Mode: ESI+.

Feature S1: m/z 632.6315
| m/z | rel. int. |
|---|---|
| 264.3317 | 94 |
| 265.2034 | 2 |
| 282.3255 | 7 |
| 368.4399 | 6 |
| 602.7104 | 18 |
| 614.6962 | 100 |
Reads as inorganic or metal-containing ion. Elutes at 25.2 min.

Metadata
Sample origin: Homo sapiens
Acquired on: LTQ Velos ETD
Study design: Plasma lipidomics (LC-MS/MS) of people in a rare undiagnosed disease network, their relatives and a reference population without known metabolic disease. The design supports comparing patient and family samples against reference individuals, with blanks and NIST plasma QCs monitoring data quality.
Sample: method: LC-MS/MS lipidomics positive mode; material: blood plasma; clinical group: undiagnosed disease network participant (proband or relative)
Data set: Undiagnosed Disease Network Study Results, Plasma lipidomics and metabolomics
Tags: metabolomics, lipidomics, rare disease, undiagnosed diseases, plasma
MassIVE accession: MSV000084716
